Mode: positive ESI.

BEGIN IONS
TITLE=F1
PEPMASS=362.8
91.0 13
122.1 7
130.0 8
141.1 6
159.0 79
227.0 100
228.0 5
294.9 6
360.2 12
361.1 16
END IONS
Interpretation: Reads as inorganic or metal-containing ion. It comes off at 10.9 min.

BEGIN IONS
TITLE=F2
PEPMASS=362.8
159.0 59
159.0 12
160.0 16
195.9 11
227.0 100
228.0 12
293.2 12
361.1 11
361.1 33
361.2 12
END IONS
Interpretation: Reads as inorganic or metal-containing ion. This scan alone may not settle the call. It comes off at 10.9 min.

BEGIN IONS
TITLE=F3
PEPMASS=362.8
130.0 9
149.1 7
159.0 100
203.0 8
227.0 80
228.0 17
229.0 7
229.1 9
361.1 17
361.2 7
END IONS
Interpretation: Reads as inorganic or metal-containing ion. It comes off at 11.4 min.

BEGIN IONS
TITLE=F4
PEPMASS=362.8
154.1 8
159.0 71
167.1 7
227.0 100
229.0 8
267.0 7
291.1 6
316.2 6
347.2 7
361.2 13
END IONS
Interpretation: Reads as inorganic or metal-containing ion. It comes off at 11.4 min.

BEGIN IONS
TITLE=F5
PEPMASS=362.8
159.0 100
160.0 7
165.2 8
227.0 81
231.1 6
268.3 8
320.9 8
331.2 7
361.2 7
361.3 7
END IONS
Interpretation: Reads as inorganic or metal-containing ion. This scan alone may not settle the call. It comes off at 12.4 min.

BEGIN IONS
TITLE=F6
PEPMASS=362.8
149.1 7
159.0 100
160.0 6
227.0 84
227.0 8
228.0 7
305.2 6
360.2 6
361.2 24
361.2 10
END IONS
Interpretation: Reads as inorganic or metal-containing ion. It comes off at 12.5 min.

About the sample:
Sample origin: Cyanobacteria
MS platform: maXis
Preparation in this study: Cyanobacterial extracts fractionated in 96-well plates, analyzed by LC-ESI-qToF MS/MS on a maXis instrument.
Sample metadata: method: LC-ESI-qToF MS/MS, maXis
Title: Cyanobacteria
